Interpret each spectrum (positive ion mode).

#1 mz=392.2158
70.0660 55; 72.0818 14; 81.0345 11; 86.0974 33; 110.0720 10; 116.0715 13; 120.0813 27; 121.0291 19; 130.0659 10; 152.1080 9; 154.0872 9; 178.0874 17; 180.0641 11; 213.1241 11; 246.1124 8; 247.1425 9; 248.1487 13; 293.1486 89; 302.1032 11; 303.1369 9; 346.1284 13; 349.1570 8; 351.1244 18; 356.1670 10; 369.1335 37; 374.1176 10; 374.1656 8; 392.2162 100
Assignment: By mass alone: 154.0872 C8H12NO2+, 152.1080 C9H14NO+, 130.0659 C9H8N+, 120.0813 C8H10N+, 116.0715 C5H10NO2+, 110.0720 C5H8N3+, 86.0974 C5H12N+. Possible markers: 120.0813 (phenylalanine immonium), 86.0974 (leucine or isoleucine immonium). No confident formula. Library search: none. Observed at 8.9 min.

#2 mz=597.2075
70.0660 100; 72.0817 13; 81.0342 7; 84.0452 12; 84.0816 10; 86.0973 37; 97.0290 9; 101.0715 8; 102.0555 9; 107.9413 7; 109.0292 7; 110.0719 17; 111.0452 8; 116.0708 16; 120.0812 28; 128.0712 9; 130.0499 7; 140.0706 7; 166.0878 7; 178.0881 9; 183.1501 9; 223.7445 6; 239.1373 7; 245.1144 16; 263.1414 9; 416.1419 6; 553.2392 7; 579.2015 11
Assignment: By mass alone: 128.0712 C6H10NO2+, 120.0812 C8H10N+, 116.0708 C5H10NO2+, 110.0719 C5H8N3+, 109.0292 C6H5O2+, 102.0555 C4H8NO2+, 101.0715 C4H9N2O+, 97.0290 C5H5O2+, 86.0973 C5H12N+, 84.0816 C5H10N+, 84.0452 C4H6NO+, 81.0342 C5H5O+. Possible markers: 120.0812 (phenylalanine immonium), 110.0719 (histidine immonium), 86.0973 (leucine or isoleucine immonium). No confident formula. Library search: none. Observed at 8.9 min.

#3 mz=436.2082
70.0660 24 "C4H8N+"; 72.0816 23 "C4H10N+"; 81.0343 14 "C5H5O+"; 84.0449 5 "C4H6NO+"; 84.0815 5 "C5H10N+"; 86.0973 32 "C5H12N+"; 110.0715 5 "C5H8N3+"; 111.0447 8 "C6H7O2+"; 116.0715 8 "C5H10NO2+"; 120.0814 20 "C8H10N+"; 130.0868 82 "C6H12NO2+"; 144.1024 100 "C7H14NO2+"; 149.0610 5 "C9H9O2+"; 164.0714 5 "C9H10NO2+"; 164.1076 7 "C10H14NO+"; 166.0867 6 "C9H12NO2+"; 178.0872 10 "C10H12NO2+"; 206.0829 5 "C11H12NO3+"; 243.1713 32 "C12H23N2O3+"; 265.1571 5; 277.1225 5; 277.1572 8; 277.1904 17; 323.1204 5; 350.1295 6; 352.2089 5; 418.1452 7; 418.2016 5
Assignment: Likely formula C21H29N3O7 ([M+H]+, ion C21H30N3O7+). Observed at 9.0 min.

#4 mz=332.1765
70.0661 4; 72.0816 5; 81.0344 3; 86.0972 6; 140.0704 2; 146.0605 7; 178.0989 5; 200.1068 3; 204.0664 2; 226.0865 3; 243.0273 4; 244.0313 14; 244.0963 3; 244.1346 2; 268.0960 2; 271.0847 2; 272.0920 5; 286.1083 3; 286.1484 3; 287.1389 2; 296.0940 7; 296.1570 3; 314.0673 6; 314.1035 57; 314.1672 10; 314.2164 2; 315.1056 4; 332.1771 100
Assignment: Neutral losses: H2O to 314.1672. By mass alone: 86.0972 C5H12N+, 81.0344 C5H5O+, 72.0816 C4H10N+. No confident formula. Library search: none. Observed at 9.0 min.

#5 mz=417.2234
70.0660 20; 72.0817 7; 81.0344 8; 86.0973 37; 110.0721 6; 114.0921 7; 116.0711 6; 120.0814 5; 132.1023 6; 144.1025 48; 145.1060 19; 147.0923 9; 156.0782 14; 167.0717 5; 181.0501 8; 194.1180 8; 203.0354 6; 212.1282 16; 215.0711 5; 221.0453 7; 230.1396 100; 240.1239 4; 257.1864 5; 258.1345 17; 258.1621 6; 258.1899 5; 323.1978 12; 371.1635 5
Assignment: By mass alone: 147.0923 C9H11N2+, 144.1025 C7H14NO2+, 132.1023 C6H14NO2+, 120.0814 C8H10N+, 116.0711 C5H10NO2+, 114.0921 C6H12NO+, 110.0721 C5H8N3+, 86.0973 C5H12N+. Possible markers: 86.0973 (leucine or isoleucine immonium). Ranked ion formulas (unconfirmed): C19H33N2O8+ (68% of fragment height). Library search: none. Observed at 9.0 min.

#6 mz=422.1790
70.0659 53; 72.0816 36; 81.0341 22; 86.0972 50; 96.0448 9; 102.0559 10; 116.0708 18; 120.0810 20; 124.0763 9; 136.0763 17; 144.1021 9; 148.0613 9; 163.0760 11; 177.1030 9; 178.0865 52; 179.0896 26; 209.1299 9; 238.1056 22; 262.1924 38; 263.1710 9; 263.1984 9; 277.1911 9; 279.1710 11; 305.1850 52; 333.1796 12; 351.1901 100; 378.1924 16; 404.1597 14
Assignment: By mass alone: 148.0613 C5H10NO4+, 144.1021 C7H14NO2+, 136.0763 C8H10NO+, 124.0763 C7H10NO+, 120.0810 C8H10N+, 116.0708 C5H10NO2+, 102.0559 C4H8NO2+, 96.0448 C5H6NO+, 86.0972 C5H12N+, 81.0341 C5H5O+, 72.0816 C4H10N+, 70.0659 C4H8N+. Possible markers: 136.0763 (tyrosine immonium), 120.0810 (phenylalanine immonium), 86.0972 (leucine or isoleucine immonium). No confident formula. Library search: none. Observed at 9.0 min.

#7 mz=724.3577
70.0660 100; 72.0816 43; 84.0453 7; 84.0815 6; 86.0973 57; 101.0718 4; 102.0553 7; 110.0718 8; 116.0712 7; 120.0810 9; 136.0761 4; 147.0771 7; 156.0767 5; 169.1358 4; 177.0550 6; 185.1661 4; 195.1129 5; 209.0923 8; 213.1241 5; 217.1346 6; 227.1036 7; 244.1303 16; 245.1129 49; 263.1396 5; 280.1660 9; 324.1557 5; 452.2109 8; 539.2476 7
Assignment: By mass alone: 147.0771 C5H11N2O3+, 120.0810 C8H10N+, 116.0712 C5H10NO2+, 110.0718 C5H8N3+, 102.0553 C4H8NO2+, 86.0973 C5H12N+, 84.0815 C5H10N+, 72.0816 C4H10N+. Possible markers: 86.0973 (leucine or isoleucine immonium). No confident formula. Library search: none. Observed at 9.0 min.

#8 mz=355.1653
70.0660 27 "C4H8N+"; 72.0817 16 "C4H10N+"; 86.0972 30 "C5H12N+"; 116.0712 18 "C5H10NO2+"; 128.0340 9 "C5H6NO3+"; 132.1023 10 "C6H14NO2+"; 137.0601 11 "C8H9O2+"; 142.0507 14 "C6H8NO3+"; 144.1022 10 "C7H14NO2+"; 180.1017 10; 180.1382 7 "C11H18NO+"; 196.0962 5; 197.1287 11 "C10H17N2O2+"; 199.0883 11 "C12H11N2O+"; 201.0548 12 "C12H9O3+"; 209.0693 6 "C10H11NO4+•"; 210.1126 8 "C11H16NO3+"; 227.0819 32 "C13H11N2O2+"; 252.1141 17; 259.1086 18 "C14H15N2O3+"; 287.1017 7; 310.1097 7 "C18H16NO4+"; 319.2451 7; 327.1484 7 "C19H21NO4+•"; 337.1178 9; 337.1595 16; 337.2554 10; 355.1661 100 "C20H23N2O4+ (precursor)"
Assignment: Ion formula probably C20H23N2O4+. Observed at 9.0 min.

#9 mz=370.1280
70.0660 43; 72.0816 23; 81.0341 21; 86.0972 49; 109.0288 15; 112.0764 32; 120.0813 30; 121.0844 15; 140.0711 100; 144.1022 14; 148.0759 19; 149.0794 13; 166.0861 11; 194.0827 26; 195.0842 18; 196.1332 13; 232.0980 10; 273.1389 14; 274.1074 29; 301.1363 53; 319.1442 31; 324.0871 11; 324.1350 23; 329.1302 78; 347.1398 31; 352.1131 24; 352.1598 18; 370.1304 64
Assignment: Neutral losses: C2H6O to 324.0871. By mass alone: 148.0759 C9H10NO+, 144.1022 C7H14NO2+, 140.0711 C7H10NO2+, 120.0813 C8H10N+, 112.0764 C6H10NO+, 109.0288 C6H5O2+, 86.0972 C5H12N+, 81.0341 C5H5O+, 72.0816 C4H10N+, 70.0660 C4H8N+. Possible markers: 120.0813 (phenylalanine immonium), 86.0972 (leucine or isoleucine immonium), 70.0660 (proline immonium). No confident formula. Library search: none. Observed at 9.0 min.

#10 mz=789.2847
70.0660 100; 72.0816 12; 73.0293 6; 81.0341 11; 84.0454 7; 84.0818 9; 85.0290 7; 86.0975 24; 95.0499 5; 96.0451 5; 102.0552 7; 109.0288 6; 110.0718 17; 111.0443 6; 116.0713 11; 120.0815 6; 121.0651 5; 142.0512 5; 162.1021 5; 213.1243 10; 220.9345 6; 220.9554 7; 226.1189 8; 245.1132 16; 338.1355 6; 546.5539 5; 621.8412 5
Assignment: By mass alone: 120.0815 C8H10N+, 116.0713 C5H10NO2+, 111.0443 C6H7O2+, 110.0718 C5H8N3+, 109.0288 C6H5O2+, 102.0552 C4H8NO2+, 96.0451 C5H6NO+, 95.0499 C6H7O+, 85.0290 C4H5O2+, 81.0341 C5H5O+, 72.0816 C4H10N+, 70.0660 C4H8N+. Possible markers: 110.0718 (histidine immonium), 70.0660 (proline immonium). No confident formula. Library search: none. Observed at 9.0 min.

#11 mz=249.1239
58.0658 4 "C3H8N+"; 95.0500 12 "C6H7O+"; 109.0288 6 "C6H5O2+"; 117.0706 4 "C9H9+"; 120.0815 5 "C8H10N+"; 123.0447 78 "C7H7O2+"; 125.0241 15 "C6H5O3+"; 133.0650 5 "C9H9O+"; 137.0602 5 "C8H9O2+"; 145.0654 9 "C10H9O+"; 151.0549 4 "C12H7+"; 159.0803 4 "C11H11O+"; 161.0597 20 "C10H9O2+"; 166.1232 4 "C10H16NO+"; 189.0550 15 "C11H9O3+"; 203.0692 11; 203.1205 11; 204.1028 6 "C12H14NO2+"; 208.0610 5; 208.0972 4 "C11H14NO3+"; 216.0905 8; 217.0504 4; 222.1139 4 "C12H16NO3+"; 231.0667 40; 231.1140 100 "C13H15N2O2+"; 231.1396 6; 232.1171 5; 249.1239 25 "C13H17N2O3+ (precursor)"
Assignment: Ion formula probably C13H17N2O3+. This scan alone may not settle the call. Observed at 9.0 min.

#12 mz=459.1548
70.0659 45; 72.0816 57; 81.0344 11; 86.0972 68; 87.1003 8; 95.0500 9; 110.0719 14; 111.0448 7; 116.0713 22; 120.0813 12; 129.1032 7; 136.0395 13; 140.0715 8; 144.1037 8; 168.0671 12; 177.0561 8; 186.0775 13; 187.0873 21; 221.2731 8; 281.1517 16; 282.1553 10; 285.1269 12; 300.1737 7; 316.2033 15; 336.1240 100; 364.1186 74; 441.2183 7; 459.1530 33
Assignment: By mass alone: 140.0715 C7H10NO2+, 136.0395 C7H6NO2+, 129.1032 C6H13N2O+, 120.0813 C8H10N+, 116.0713 C5H10NO2+, 111.0448 C6H7O2+, 110.0719 C5H8N3+, 95.0500 C6H7O+, 86.0972 C5H12N+, 81.0344 C5H5O+, 72.0816 C4H10N+, 70.0659 C4H8N+. Possible markers: 86.0972 (leucine or isoleucine immonium), 70.0659 (proline immonium). No confident formula. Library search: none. Observed at 9.0 min.

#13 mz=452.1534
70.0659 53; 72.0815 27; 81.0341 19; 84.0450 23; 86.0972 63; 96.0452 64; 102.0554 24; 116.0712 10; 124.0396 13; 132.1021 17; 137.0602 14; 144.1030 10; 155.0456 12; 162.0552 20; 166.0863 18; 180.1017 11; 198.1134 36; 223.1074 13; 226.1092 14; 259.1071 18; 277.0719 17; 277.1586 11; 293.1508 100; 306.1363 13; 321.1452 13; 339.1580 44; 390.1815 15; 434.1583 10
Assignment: By mass alone: 155.0456 C6H7N2O3+, 144.1030 C7H14NO2+, 132.1021 C6H14NO2+, 124.0396 C6H6NO2+, 116.0712 C5H10NO2+, 102.0554 C4H8NO2+, 96.0452 C5H6NO+, 86.0972 C5H12N+, 84.0450 C4H6NO+, 81.0341 C5H5O+, 72.0815 C4H10N+, 70.0659 C4H8N+. Possible markers: 86.0972 (leucine or isoleucine immonium), 84.0450 (glutamate or glutamine fragment), 70.0659 (proline immonium). No confident formula. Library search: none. Observed at 9.0 min.

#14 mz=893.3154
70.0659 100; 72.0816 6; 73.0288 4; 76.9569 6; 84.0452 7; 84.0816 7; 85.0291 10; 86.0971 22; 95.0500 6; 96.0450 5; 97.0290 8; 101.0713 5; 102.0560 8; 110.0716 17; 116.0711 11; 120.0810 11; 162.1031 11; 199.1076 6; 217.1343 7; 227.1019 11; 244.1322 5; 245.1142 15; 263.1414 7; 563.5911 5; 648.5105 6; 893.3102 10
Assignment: By mass alone: 162.1031 C9H12N3+, 120.0810 C8H10N+, 116.0711 C5H10NO2+, 110.0716 C5H8N3+, 102.0560 C4H8NO2+, 97.0290 C5H5O2+, 95.0500 C6H7O+, 86.0971 C5H12N+, 85.0291 C4H5O2+, 84.0816 C5H10N+, 84.0452 C4H6NO+, 72.0816 C4H10N+, 70.0659 C4H8N+. Possible markers: 110.0716 (histidine immonium), 86.0971 (leucine or isoleucine immonium), 70.0659 (proline immonium). No confident formula. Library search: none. Observed at 9.0 min.

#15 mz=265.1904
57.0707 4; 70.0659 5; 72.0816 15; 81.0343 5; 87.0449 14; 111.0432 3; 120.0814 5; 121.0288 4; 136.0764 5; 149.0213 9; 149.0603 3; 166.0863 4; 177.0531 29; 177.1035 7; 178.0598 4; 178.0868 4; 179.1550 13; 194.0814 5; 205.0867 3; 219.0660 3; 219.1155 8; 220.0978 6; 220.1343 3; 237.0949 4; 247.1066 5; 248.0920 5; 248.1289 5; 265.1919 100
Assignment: Neutral losses: C2H7N to 220.1343. By mass alone: 136.0764 C8H10NO+, 120.0814 C8H10N+, 87.0449 C4H7O2+, 81.0343 C5H5O+, 72.0816 C4H10N+, 70.0659 C4H8N+. Possible markers: 136.0764 (tyrosine immonium), 120.0814 (phenylalanine immonium), 70.0659 (proline immonium). No confident formula. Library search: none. Observed at 9.0 min.

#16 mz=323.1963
69.0707 7 "C5H9+"; 70.0656 8 "C4H8N+"; 72.0814 7 "C4H10N+"; 81.0340 9 "C5H5O+"; 81.0703 7 "C6H9+"; 86.0973 27 "C5H12N+"; 96.0451 28 "C5H6NO+"; 109.0288 7 "C6H5O2+"; 109.0656 6 "C7H9O+"; 120.0816 13 "C8H10N+"; 130.0865 6 "C6H12NO2+"; 132.1019 10 "C6H14NO2+"; 136.0762 8 "C8H10NO+"; 138.0918 10 "C8H12NO+"; 148.0763 18 "C9H10NO+"; 164.1074 17 "C10H14NO+"; 191.0703 10 "C11H11O3+"; 219.0650 6; 227.0816 9; 260.1277 8; 277.1550 15 "C15H21N2O3+"; 277.1923 11 "C16H25N2O2+"; 278.1380 8; 295.0970 6; 305.1493 14; 305.1908 6; 306.2068 9; 323.1971 100 "C17H27N2O4+ (precursor)"
Assignment: Ion formula probably C17H27N2O4+. Observed at 9.0 min.

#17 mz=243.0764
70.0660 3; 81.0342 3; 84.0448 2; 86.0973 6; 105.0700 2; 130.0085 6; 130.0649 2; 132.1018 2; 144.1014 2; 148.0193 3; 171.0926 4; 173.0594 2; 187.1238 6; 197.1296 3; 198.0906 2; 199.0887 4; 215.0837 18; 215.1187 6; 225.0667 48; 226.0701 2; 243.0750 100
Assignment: Neutral losses: H2O to 225.0667, CO to 215.0837. By mass alone: 171.0926 C11H11N2+, 86.0973 C5H12N+, 81.0342 C5H5O+, 70.0660 C4H8N+. No confident formula. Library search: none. Observed at 9.0 min.

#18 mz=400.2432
70.0659 33 "C4H8N+"; 72.0815 57 "C4H10N+"; 73.0291 5 "C3H5O2+"; 81.0343 8 "C5H5O+"; 84.0451 7 "C4H6NO+"; 86.0972 100 "C5H12N+"; 99.0447 7 "C5H7O2+"; 110.0716 6 "C5H8N3+"; 116.0715 17 "C5H10NO2+"; 120.0813 9 "C8H10N+"; 128.0710 11 "C6H10NO2+"; 144.1032 8 "C7H14NO2+"; 154.0872 9 "C8H12NO2+"; 170.1185 14 "C9H16NO2+"; 184.1344 19 "C10H18NO2+"; 189.1239 13 "C8H17N2O3+"; 191.0719 6 "C11H11O3+"; 194.1178 6 "C11H16NO2+"; 198.1129 12 "C10H16NO3+"; 203.1400 15 "C9H19N2O3+"; 210.1127 7 "C11H16NO3+"; 212.1288 12 "C11H18NO3+"; 276.1720 9; 294.1714 16 "C16H24NO4+"; 322.1680 17; 336.1252 6; 354.1372 8; 382.1821 7
Assignment: Ion formula probably C19H34N3O6+. Observed at 9.0 min.

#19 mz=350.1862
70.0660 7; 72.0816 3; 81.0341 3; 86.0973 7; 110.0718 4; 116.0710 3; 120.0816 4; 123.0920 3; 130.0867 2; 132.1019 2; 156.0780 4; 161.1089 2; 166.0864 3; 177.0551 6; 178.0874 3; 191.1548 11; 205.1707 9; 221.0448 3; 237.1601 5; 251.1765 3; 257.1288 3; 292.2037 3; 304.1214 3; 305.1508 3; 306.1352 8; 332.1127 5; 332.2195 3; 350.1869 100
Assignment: By mass alone: 130.0867 C6H12NO2+, 123.0920 C7H11N2+, 120.0816 C8H10N+, 116.0710 C5H10NO2+, 110.0718 C5H8N3+, 86.0973 C5H12N+, 81.0341 C5H5O+, 72.0816 C4H10N+, 70.0660 C4H8N+. Possible markers: 120.0816 (phenylalanine immonium), 110.0718 (histidine immonium), 86.0973 (leucine or isoleucine immonium). No confident formula. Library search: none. Observed at 9.0 min.

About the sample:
Source given for the study: cereal vinegar sediment (food)
Acquired on: Q Exactive HF-X
Study design: Untargeted LC-MS/MS profiling of the metabolite composition of cereal vinegar sediment, a precipitate from traditional grain vinegar. Runs are replicate extracts of the same sediment in positive mode; the hepatoprotective mouse study is not part of these runs.
Run details: extract: 80% methanol; method: positive mode, HSS T3, Q Exactive HF-X; material: cereal vinegar sediment
Title: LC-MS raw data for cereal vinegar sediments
Keywords: cereal vinegar sediment, LC-MS
